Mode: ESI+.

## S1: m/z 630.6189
• "252.2685","4" "C17H34N+"
• "264.2679","61" "C18H34N+"
• "282.2799","7" "C18H36NO+"
• "413.2687","5"
• "429.3769","6"
• "449.2657","3"
• "604.5374","5"
• "604.6042","29" "C40H78NO2+"
• "612.6097","4" "C42H78NO+"
• "630.6183","100" "C42H80NO2+ (precursor)"
Result: Composition C42H80NO2+; not identified further. This scan alone may not settle the call. Confidence 0.91. Eluted at 512 s.

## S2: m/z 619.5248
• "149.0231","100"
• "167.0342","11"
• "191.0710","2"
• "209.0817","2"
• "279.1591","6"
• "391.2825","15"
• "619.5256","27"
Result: Ion formula probably C37H72NaO5+. This scan alone may not settle the call. Eluted at 509 s.

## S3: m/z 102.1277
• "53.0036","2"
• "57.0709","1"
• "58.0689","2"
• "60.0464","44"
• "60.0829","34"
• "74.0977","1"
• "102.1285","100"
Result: Ion formula probably C6H16N+. Eluted at 516 s.

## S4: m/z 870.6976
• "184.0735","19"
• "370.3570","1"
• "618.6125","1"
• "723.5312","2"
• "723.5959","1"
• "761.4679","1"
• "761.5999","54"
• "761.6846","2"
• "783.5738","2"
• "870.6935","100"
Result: Ion formula probably C50H97NO8P+. Eluted at 528 s.

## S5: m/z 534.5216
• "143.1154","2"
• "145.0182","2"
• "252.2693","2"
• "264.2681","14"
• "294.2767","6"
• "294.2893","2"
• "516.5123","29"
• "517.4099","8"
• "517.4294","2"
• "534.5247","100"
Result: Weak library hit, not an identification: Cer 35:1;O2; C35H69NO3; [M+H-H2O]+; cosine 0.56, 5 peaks. Ranked ion formulas (unconfirmed): C35H68NO2+ 0.81. Under C35H68NO2+: peaks explained: 516.5123 C35H66NO+, 264.2681 C18H34N+, 252.2693 C17H34N+. Precursor loses H2O to 516.5123. Eluted at 514 s.

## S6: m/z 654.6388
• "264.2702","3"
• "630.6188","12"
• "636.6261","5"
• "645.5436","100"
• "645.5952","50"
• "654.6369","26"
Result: Reads as inorganic or metal-containing ion. Confidence 0.80. Eluted at 512 s.

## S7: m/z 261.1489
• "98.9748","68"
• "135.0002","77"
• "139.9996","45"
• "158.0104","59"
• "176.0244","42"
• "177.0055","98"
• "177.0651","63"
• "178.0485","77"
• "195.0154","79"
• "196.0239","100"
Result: Ion formula probably C16H21O3+. This scan alone may not settle the call. Much of the strong signal is not assigned to this ion. Eluted at 520 s.

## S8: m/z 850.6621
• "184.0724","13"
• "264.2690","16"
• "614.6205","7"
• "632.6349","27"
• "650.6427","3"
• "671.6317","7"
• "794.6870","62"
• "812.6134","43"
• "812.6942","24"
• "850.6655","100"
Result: Ion formula probably C50H93NO7P+. This scan alone may not settle the call. Eluted at 508 s.

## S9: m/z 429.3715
• "163.1104","4"
• "165.0903","27" "C10H13O2+"
• "173.1336","2" "C13H17+"
• "177.0912","3" "C11H13O2+"
• "191.1079","3" "C12H15O2+"
• "205.1218","3" "C13H17O2+"
• "383.3279","3"
• "401.3398","2" "C27H45O2+"
• "411.3649","2" "C29H47O+"
• "429.3725","100" "C29H49O2+ (precursor)"
Result: Composition C29H49O2+; not identified further. This scan alone may not settle the call. Confidence 0.96. Eluted at 527 s.

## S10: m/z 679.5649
• "143.0162","19"
• "293.2106","14" "C18H29O3+"
• "311.2197","9" "C18H31O4+"
• "329.2157","44"
• "369.3508","59" "C27H45+"
• "515.3677","12"
• "515.4108","100" "C33H55O4+"
• "532.3951","16"
• "532.4366","28"
• "679.5646","44" "C45H75O4+ (precursor)"
Result: Ion formula probably C45H75O4+. This ion alone may not settle the call. Confidence 0.67. Eluted at 532 s.

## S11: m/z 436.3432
• "71.0862","3"
• "113.1314","4"
• "149.0221","100"
• "167.0333","18" "C8H7O4+"
• "191.0711","3"
• "261.1453","4"
• "279.1579","13" "C16H23O4+"
• "391.2842","77" "C24H39O4+"
• "419.3156","4"
• "436.3419","95" "C26H46NO4+ (precursor)"
Result: Likely formula C26H42O4 ([M+NH4]+, ion C26H46NO4+). Confidence 0.94. Eluted at 520 s.

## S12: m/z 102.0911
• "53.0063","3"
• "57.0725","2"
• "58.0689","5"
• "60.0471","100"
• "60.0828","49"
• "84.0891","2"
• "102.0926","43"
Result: Ion formula probably C5H12NO+. Eluted at 526 s.

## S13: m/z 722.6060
• "147.1161","3"
• "161.1314","4"
• "301.2168","4"
• "319.2262","9" "C20H31O3+"
• "369.3517","100" "C27H45+"
• "631.5624","3"
• "671.5621","43" "C46H73NO2+•"
• "671.6121","54"
• "687.5698","10" "C47H75O3+"
• "722.6069","40" "C47H80NO4+ (precursor)"
Result: Ion formula probably C47H80NO4+. Confidence 0.77. Eluted at 515 s.

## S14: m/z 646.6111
• "284.2948","2" "C18H38NO+"
• "337.2706","2" "C19H38NaO3+"
• "440.2829","2"
• "589.5547","9" "C37H74NaO3+"
• "590.3786","2"
• "606.6165","21" "C40H80NO2+"
• "607.5630","3"
• "624.5829","2"
• "624.6283","24"
• "646.6101","100" "C40H81NNaO3+ (precursor)"
Result: Ion formula probably C40H81NNaO3+. Confidence 0.57. Eluted at 523 s.

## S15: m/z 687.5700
• "149.0586","10"
• "319.2256","10" "C20H31O3+"
• "369.3515","68" "C27H45+"
• "419.3495","32" "C27H47O3+"
• "419.3684","23" "C31H47+"
• "475.4174","49" "C31H55O3+"
• "492.4031","24"
• "548.4984","36" "C39H64O+•"
• "548.5195","8"
• "687.5676","100" "C47H75O3+ (precursor)"
Result: Likely formula C47H74O3 ([M+H]+, ion C47H75O3+). Likely class: Steroids and steroid derivatives. This scan alone may not settle the call. Confidence 0.74. Eluted at 517 s.
Possible structures for C47H74O3 [M+H]+ (probability): CCC(CCCC(CC)C(=O)CC(=O)OC1CCC2(C)C(=CCC3C2CCC2(C)C(C(C)CCCC(C)C)CCC32)C1)CCc1ccccc1 10% | CCC=CCC=CCC=CCC=CCC=CCC(CC(=O)O)OC1CCC2(C)C(=CCC3C2CCC2(C)C(C(C)CCCC(C)C)CCC32)C1 3% | other 87%

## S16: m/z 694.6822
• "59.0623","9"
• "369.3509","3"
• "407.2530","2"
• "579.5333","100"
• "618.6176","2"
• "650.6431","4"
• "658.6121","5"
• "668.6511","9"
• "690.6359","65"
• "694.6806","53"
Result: Reads as inorganic or metal-containing ion. Confidence 0.80. Eluted at 526 s.

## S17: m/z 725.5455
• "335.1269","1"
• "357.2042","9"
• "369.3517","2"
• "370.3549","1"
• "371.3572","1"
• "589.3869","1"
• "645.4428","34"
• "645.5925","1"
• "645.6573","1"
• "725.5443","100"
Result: Ion formula probably C47H74NaO4+. This scan alone may not settle the call. Eluted at 530 s.

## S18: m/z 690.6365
• "264.2676","2"
• "282.2803","3" "C18H36NO+"
• "300.2862","2"
• "368.3903","2"
• "369.3504","8"
• "632.6354","3"
• "650.6432","24" "C42H84NO3+"
• "658.6097","31" "C41H81NNaO3+"
• "668.6526","51"
• "690.6343","100" "C42H85NNaO4+ (precursor)"
Result: Composition C42H85NNaO4+; not identified further. Likely class: Sphingolipids. This ion alone may not settle the call. Confidence 0.97. Eluted at 526 s.

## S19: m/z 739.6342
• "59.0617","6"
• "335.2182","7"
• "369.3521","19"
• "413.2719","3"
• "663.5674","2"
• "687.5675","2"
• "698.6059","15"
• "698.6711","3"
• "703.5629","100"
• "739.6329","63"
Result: Ion formula probably C47H83N2O4+. This ion alone may not settle the call. Eluted at 517 s.

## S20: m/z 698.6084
• "295.2278","6" "C18H31O3+"
• "369.3521","100" "C27H45+"
• "419.3596","9"
• "475.4113","8"
• "492.4006","13"
• "656.1802","7"
• "663.5684","10" "C45H75O3+"
• "687.5527","26"
• "687.5862","8"
• "698.6050","57" "C45H80NO4+ (precursor)"
Result: Likely formula C45H76O4 ([M+NH4]+, ion C45H80NO4+). Likely class: Steroids and steroid derivatives. This scan alone may not settle the call. Confidence 0.88. Eluted at 517 s.

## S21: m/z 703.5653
• "184.0729","3"
• "335.2171","4" "C18H32NaO4+"
• "369.3512","33"
• "475.3954","4" "C34H51O+"
• "687.5323","6" "C44H72NaO4+"
• "687.5711","6"
• "687.6331","4"
• "698.5701","7"
• "698.6121","20"
• "703.5634","100" "C45H76NaO4+ (precursor)"
Result: Likely the lipid CE 18:2;O2 (C45H76O4, [M+Na]+). This ion alone may not settle the call. Confidence 0.81. Eluted at 517 s.

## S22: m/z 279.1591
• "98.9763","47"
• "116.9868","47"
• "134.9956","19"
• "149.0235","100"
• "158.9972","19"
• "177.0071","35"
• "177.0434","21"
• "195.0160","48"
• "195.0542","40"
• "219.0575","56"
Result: Likely formula C16H22O4 ([M+H]+, ion C16H23O4+). Much of the strong signal is not assigned to this ion. Eluted at 511 s.

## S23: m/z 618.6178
• "228.2701","7" "C15H34N+"
• "250.2523","7" "C17H32N+"
• "252.2688","4" "C17H34N+"
• "264.2675","44" "C18H34N+"
• "282.2775","7" "C18H36NO+"
• "354.3729","3" "C23H48NO+"
• "429.3710","20"
• "515.3508","3"
• "600.6128","7" "C41H78NO+"
• "618.6195","100" "C41H80NO2+ (precursor)"
Result: Ion formula probably C41H80NO2+. Confidence 0.81. Eluted at 527 s.

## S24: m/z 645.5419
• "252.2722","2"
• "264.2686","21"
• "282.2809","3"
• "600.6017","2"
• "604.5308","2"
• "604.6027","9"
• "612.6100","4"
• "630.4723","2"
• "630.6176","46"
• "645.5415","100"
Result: Composition C39H74NaO5+; not identified further. This ion alone may not settle the call. Eluted at 512 s.

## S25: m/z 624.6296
• "266.2838","4" "C18H36N+"
• "284.2946","8" "C18H38NO+"
• "302.3083","2"
• "337.2732","17"
• "340.3570","6" "C22H46NO+"
• "588.6041","5" "C40H78NO+"
• "589.5543","29"
• "606.6183","71" "C40H80NO2+"
• "607.5624","10"
• "624.6285","100" "C40H82NO3+ (precursor)"
Result: Tentatively the lipid Cer 40:0;O2 (C40H81NO3, [M+H]+). Confidence 0.62. Eluted at 522 s.

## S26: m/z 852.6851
• "184.0727","14" "C5H15NO4P+"
• "503.1033","1"
• "669.6310","2"
• "758.2203","7"
• "758.5707","7"
• "763.2150","1"
• "763.6118","32" "C50H84O3P+"
• "792.6135","1"
• "793.6244","2"
• "852.6872","100" "C50H95NO7P+ (precursor)"
Result: Ion formula probably C50H95NO7P+. Confidence 0.72. Eluted at 518 s.

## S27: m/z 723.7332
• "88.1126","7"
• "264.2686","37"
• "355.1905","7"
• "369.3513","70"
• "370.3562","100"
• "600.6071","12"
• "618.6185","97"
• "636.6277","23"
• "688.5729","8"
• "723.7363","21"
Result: Ranked ion formulas (unconfirmed): C46H95N2O3+ 0.15. By mass alone: 88.1126 C5H14N+. Eluted at 528 s.

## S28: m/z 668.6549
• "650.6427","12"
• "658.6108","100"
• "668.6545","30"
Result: Composition C42H86NO4+; not identified further. Much of the strong signal is not assigned to this ion. Eluted at 525 s.

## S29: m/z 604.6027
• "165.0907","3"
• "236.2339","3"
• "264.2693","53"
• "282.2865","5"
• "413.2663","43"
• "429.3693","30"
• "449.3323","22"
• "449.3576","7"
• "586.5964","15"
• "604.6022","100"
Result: Ion formula probably C40H78NO2+. Eluted at 512 s.

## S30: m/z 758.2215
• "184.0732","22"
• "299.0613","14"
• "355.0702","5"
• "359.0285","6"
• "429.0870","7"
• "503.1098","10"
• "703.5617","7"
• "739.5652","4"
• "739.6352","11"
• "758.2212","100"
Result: Reads as siloxane background ion. Confidence 0.95. Eluted at 518 s.

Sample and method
Organism or sample type: Mus musculus
Sample metadata: treatment: maternal Western high-fat diet, no BPA; material: plasma; time: 10 months
Project: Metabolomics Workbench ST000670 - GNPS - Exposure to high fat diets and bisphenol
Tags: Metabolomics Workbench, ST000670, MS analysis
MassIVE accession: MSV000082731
